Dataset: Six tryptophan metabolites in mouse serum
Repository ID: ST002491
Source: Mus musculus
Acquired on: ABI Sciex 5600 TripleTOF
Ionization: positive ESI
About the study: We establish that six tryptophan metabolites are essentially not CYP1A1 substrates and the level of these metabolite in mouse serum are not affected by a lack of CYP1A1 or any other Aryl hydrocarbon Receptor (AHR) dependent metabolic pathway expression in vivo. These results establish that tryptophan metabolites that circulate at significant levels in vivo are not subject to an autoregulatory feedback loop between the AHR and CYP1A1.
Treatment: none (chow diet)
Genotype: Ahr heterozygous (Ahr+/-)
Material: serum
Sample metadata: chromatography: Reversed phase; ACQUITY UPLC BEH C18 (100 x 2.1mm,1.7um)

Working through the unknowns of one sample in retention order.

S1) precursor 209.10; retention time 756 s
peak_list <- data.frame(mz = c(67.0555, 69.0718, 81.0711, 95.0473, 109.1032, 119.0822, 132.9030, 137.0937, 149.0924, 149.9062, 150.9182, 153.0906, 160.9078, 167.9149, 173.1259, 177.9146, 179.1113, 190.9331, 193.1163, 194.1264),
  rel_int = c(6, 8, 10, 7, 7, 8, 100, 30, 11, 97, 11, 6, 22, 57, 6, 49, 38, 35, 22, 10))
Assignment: Likely inorganic or metal-containing ion.

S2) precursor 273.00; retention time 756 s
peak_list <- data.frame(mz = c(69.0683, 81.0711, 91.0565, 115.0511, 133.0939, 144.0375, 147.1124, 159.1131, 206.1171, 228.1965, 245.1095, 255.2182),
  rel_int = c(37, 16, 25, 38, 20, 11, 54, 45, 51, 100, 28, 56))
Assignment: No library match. Formula: undetermined.

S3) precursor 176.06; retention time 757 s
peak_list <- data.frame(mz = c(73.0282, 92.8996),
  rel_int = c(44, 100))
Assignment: Likely inorganic or metal-containing ion. A better scan would help confirm this.

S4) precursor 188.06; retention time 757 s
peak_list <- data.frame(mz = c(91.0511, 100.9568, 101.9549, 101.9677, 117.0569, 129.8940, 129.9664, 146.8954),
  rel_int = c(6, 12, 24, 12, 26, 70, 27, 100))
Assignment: Likely inorganic or metal-containing ion.

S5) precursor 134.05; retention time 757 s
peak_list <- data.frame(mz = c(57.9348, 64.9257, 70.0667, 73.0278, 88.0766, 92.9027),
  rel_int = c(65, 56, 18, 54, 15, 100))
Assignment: Likely inorganic or metal-containing ion. A better scan would help confirm this.

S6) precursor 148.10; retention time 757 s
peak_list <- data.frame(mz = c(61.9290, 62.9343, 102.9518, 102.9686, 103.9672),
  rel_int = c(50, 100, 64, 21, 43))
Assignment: Likely inorganic or metal-containing ion. A better scan would help confirm this.

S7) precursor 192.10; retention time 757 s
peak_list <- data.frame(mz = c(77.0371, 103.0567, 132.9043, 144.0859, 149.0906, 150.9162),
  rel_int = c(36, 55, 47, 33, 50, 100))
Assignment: Likely inorganic or metal-containing ion. A better scan would help confirm this.

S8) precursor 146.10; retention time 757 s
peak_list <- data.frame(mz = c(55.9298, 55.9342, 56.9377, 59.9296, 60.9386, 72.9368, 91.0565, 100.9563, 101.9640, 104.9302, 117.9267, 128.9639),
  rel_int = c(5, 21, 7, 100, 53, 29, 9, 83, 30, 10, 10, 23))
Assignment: Likely inorganic or metal-containing ion.

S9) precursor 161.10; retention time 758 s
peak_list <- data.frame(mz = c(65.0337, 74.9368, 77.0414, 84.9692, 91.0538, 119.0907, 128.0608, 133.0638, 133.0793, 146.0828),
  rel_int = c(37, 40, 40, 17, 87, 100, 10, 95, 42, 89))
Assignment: Likely inorganic or metal-containing ion. A better scan would help confirm this.

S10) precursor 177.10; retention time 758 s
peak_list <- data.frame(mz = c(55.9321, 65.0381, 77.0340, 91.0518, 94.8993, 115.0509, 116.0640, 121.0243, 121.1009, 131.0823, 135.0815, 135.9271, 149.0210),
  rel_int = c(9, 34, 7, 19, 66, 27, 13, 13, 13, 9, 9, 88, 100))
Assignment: Likely inorganic or metal-containing ion. A better scan would help confirm this.

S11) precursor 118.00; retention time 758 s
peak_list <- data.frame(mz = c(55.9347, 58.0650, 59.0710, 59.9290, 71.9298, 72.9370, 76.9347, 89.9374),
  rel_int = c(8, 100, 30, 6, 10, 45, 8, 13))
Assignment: Likely inorganic or metal-containing ion.

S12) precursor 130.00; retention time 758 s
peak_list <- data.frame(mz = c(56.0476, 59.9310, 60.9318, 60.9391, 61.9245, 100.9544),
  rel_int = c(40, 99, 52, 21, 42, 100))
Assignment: Likely inorganic or metal-containing ion.

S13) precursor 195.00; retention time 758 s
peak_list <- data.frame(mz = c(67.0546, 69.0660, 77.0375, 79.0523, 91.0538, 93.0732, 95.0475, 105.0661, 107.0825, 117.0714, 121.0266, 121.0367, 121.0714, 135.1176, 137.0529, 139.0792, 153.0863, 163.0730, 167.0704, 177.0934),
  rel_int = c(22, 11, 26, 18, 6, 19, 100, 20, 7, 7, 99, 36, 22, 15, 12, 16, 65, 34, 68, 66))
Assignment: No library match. Formula: undetermined.

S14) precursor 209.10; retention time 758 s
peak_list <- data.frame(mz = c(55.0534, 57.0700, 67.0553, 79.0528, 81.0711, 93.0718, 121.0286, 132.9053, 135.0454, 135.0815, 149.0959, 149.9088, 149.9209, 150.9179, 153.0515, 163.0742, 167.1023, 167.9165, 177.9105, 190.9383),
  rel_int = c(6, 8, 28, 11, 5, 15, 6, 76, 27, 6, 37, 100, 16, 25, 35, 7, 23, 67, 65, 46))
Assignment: Likely inorganic or metal-containing ion. A better scan would help confirm this.

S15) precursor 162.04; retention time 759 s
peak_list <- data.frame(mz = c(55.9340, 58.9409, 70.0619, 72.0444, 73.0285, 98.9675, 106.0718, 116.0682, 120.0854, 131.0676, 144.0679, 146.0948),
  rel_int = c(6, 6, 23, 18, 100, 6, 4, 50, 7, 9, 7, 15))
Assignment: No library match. Formula: undetermined. Small ions: 73.0285 C3H5O2+, 72.0444 C3H6NO+.

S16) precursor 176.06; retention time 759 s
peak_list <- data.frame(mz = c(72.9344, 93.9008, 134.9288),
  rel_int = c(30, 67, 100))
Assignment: Likely inorganic or metal-containing ion.

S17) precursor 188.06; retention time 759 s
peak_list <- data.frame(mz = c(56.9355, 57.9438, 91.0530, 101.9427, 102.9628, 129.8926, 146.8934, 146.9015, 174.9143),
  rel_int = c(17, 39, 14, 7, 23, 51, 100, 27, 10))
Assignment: Likely inorganic or metal-containing ion.

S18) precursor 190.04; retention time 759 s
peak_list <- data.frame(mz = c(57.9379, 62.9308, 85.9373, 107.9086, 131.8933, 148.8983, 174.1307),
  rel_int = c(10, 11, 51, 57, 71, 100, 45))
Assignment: Likely inorganic or metal-containing ion. A better scan would help confirm this.

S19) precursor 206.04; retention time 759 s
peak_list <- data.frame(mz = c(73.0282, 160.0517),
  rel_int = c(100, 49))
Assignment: Likely inorganic or metal-containing ion. A better scan would help confirm this.

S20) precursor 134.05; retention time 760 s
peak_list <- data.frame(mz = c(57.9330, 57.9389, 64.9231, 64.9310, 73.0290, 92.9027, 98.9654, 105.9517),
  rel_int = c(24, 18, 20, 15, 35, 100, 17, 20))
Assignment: Likely inorganic or metal-containing ion.

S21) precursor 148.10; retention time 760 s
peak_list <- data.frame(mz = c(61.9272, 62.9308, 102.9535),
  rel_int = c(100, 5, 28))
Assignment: Likely inorganic or metal-containing ion. A better scan would help confirm this.

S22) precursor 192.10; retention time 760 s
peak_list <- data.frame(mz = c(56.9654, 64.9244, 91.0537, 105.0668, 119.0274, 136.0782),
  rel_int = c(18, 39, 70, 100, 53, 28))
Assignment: Likely inorganic or metal-containing ion. A better scan would help confirm this.
